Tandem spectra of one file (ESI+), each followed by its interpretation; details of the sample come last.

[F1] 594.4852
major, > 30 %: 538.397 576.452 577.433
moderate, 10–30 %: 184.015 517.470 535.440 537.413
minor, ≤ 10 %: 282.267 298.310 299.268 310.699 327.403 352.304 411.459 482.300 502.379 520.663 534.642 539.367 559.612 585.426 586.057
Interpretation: Ion formula C32H69NO6P+; adduct and structure open. This scan alone may not settle the call. Retention time: 36.0 min.

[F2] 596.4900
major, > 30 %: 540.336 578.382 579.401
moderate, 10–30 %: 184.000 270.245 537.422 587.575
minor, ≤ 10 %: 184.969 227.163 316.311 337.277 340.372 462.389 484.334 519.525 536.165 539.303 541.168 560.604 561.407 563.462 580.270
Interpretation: Tentative composition C32H69NO6P+. What was isolated is the M+2 isotope of that ion. Retention time: 36.3 min.

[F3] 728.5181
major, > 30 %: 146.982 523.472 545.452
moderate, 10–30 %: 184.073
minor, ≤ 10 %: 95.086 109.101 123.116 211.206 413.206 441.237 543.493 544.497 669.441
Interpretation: C38H76NNaO8P+; most likely C38H76NO8P as [M+Na]+. No structure assigned. Likely class: Glycerophospholipids. Confidence 0.90. Retention time: 37.0 min.
Peaks:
545.452 C33H62NaO4+
146.982 C2H5NaO4P+

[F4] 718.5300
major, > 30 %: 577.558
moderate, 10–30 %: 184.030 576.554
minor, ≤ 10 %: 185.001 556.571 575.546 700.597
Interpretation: Ranked ion formulas (unconfirmed): C39H78NO6P2+, score 0.11. Retention time: 39.5 min.

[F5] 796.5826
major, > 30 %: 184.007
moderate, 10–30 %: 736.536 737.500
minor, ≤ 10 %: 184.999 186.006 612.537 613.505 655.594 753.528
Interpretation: Tentative composition C45H83NO8P+. This scan alone may not settle the call. Confidence 0.74. Retention time: 40.9 min.
Peaks:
184.999 C7H6O4P+

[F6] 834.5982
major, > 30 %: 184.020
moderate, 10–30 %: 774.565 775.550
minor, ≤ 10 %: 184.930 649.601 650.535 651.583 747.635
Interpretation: Tentative composition C48H85NO8P+. Retention time: 41.2 min.

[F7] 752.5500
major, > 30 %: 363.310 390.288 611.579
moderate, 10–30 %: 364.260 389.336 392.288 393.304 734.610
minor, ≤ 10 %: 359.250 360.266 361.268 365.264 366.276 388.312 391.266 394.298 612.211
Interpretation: Tentative composition C43H77NO7P+. What was isolated is the M+2 isotope of that ion. Retention time: 46.1 min.

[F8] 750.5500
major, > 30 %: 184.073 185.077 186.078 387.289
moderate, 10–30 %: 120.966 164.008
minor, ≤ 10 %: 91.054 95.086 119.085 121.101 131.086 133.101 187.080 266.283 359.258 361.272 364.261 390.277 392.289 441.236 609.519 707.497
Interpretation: By mass alone: 121.101 C9H13+, 119.085 C9H11+, 95.086 C7H11+. Retention time: 48.3 min.

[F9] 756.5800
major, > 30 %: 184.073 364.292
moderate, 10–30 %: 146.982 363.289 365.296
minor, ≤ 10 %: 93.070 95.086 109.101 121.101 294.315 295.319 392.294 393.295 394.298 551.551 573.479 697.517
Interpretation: Tentative composition C43H81NO7P+. What was isolated is the M+2 isotope of that ion. Confidence 0.78. Retention time: 50.8 min.

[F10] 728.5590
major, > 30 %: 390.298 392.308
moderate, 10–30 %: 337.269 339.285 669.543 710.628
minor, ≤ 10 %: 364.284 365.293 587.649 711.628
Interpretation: Tentative composition C41H79NO7P+. This scan alone may not settle the call. Retention time: 52.2 min.

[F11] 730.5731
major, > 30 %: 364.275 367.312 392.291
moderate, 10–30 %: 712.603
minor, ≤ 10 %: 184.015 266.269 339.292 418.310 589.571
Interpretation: Tentative composition C41H81NO7P+. Likely class: Glycerophospholipids. This scan alone may not settle the call. Confidence 0.87. Retention time: 52.4 min.
Peaks:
418.310 C22H45NO4P+
392.291 C20H43NO4P+

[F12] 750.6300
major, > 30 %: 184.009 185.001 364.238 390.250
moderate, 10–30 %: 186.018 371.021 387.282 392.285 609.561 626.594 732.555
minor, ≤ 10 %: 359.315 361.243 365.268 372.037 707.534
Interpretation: Tentative composition C42H87NO7P+. What was isolated is the M+2 isotope of that ion. Retention time: 55.0 min.

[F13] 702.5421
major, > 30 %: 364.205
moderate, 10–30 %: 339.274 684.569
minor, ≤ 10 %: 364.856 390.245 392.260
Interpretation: Ion formula C39H77NO7P+; adduct and structure open. This scan alone may not settle the call. Retention time: 55.8 min.

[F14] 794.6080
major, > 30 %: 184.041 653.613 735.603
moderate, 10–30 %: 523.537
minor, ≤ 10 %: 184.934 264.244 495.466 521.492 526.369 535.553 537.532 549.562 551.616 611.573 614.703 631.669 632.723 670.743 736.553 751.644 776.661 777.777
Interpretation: Tentative composition C46H85NO7P+. This scan alone may not settle the call. Confidence 0.67. Retention time: 57.4 min.
Peaks:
735.603 C45H84O5P+
549.562 C37H73O2+
521.492 C34H65O3+

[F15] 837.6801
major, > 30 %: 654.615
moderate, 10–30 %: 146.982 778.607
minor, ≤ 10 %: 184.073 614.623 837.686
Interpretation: Probably SM 42:1;O2, C47H95N2O6P, as [M+Na]+. Confidence 0.83. Retention time: 57.7 min.
Peaks:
837.686 C47H95N2NaO6P+ (precursor)
778.607 C44H86NNaO6P+
146.982 C2H5NaO4P+

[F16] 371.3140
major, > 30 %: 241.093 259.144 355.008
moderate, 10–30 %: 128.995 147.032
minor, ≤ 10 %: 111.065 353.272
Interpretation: Ion formula C22H43O4+; adduct and structure open. This scan alone may not settle the call. Much of the strong signal is not assigned to this ion. Retention time: 60.4 min.

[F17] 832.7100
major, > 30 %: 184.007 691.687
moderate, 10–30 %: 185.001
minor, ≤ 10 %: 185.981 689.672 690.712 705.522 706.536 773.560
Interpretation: Tentative composition C48H99NO7P+. This scan alone may not settle the call. Retention time: 60.7 min.

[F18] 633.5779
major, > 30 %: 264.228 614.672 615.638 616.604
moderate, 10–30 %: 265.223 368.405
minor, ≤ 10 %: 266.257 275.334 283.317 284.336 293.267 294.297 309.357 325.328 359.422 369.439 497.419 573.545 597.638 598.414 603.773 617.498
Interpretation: Tentative composition C39H78NaO4+. Another ion of the same compound would help confirm this. Retention time: 62.7 min.

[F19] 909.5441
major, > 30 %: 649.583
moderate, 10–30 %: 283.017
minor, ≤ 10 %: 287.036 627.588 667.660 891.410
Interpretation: C47H83NaO13P+; most likely C47H83O13P as [M+Na]+. No structure assigned. Likely class: Glycerophospholipids. Confidence 0.86. Retention time: 62.9 min.
Peaks:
627.588 C46H75+
287.036 C9H12NaO9+

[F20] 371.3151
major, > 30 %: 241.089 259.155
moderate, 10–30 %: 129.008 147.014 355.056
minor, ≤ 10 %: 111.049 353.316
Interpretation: Ion formula C22H43O4+; adduct and structure open. This scan alone may not settle the call. Much of the strong signal is not assigned to this ion. Retention time: 65.4 min.

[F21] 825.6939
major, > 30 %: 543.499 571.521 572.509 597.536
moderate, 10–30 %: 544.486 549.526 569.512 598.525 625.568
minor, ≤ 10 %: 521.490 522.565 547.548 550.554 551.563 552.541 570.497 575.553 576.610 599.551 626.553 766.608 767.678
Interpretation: Ion formula C51H94NaO6+; adduct and structure open. This scan alone may not settle the call. Retention time: 66.0 min.

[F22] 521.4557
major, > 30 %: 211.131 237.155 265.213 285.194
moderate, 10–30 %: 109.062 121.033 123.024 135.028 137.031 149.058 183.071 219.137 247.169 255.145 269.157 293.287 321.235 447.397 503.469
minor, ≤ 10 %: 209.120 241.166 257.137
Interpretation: Ion formula C33H61O4+; adduct and structure open. This scan alone may not settle the call. Much of the strong signal is not assigned to this ion. Retention time: 66.0 min.

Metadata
Organism: Homo sapiens
MS platform: LTQ Orbitrap Velos
Preparation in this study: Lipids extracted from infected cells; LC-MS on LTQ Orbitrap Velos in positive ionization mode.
Dose: MOI 5
Treatment: icSARS-CoV delta ORF6 mutant infection
Method: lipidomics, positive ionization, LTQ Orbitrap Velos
Strain: 2B4
Time: 48 h post-infection
Material: cells
Project: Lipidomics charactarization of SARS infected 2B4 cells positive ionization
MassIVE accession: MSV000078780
